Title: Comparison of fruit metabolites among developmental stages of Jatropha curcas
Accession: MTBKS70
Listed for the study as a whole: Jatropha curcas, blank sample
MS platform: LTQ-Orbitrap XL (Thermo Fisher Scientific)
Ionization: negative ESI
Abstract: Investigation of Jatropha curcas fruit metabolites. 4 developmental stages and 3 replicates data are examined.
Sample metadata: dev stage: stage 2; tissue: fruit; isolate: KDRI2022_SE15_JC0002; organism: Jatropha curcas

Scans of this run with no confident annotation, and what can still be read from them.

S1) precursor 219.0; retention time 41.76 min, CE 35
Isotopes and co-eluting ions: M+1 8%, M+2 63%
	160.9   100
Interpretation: Tentative composition C8H5Cl2O3-.

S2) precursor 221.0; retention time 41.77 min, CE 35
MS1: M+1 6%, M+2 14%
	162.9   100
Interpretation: Ion formula C8H5Cl2O3-; adduct and structure open. What was isolated is the M+2 isotope of that ion.

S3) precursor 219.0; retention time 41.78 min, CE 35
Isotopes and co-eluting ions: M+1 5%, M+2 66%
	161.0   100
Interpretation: Tentative composition C8H5Cl2O3-. A better scan would help confirm this.

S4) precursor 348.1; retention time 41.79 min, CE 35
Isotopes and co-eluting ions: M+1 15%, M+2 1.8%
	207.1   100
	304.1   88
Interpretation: [M-H]- of C16H19N3O4S; a weak lead is Ampicillin, CC1(C)SC2C(NC(=O)C(N)c3ccccc3)C(=O)N2C1C(=O)O or something close to it. A better scan would help confirm this.
Ranked candidates for C16H19N3O4S [M-H]-: Ampicillin, CC1(C)SC2C(NC(=O)C(N)c3ccccc3)C(=O)N2C1C(=O)O (0.56); CC1(C)SC2CN(NC(=O)Cc3ccccc3)C(=O)N2C1C(=O)O (0.06); Penicillin T, CC1(C)SC2C(NC(=O)Cc3ccc(N)cc3)C(=O)N2C1C(=O)O (0.06); cephradine, CC1=C(C(=O)O)N2C(=O)C(NC(=O)C(N)C3=CCC=CC3)C2SC1 (0.04); other (0.28)

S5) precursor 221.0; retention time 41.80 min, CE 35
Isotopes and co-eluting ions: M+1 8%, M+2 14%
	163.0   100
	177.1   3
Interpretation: Ion formula C8H5Cl2O3-; adduct and structure open. What was isolated is the M+2 isotope of that ion.

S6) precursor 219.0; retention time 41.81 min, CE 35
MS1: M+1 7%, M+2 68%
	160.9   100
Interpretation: Tentative composition C8H5Cl2O3-.

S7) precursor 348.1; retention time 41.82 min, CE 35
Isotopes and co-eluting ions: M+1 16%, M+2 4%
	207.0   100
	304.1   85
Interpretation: [M-H]- of C16H19N3O4S; a weak lead is Ampicillin, CC1(C)SC2C(NC(=O)C(N)c3ccccc3)C(=O)N2C1C(=O)O or something close to it. A better scan would help confirm this.
Ranked candidates for C16H19N3O4S [M-H]-: Ampicillin, CC1(C)SC2C(NC(=O)C(N)c3ccccc3)C(=O)N2C1C(=O)O (0.56); CC1(C)SC2CN(NC(=O)Cc3ccccc3)C(=O)N2C1C(=O)O (0.06); Penicillin T, CC1(C)SC2C(NC(=O)Cc3ccc(N)cc3)C(=O)N2C1C(=O)O (0.06); cephradine, CC1=C(C(=O)O)N2C(=O)C(NC(=O)C(N)C3=CCC=CC3)C2SC1 (0.04); other (0.28)

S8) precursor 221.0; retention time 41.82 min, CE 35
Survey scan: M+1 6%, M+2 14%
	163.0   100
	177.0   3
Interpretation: Tentative composition C8H5Cl2O3-. What was isolated is the M+2 isotope of that ion.
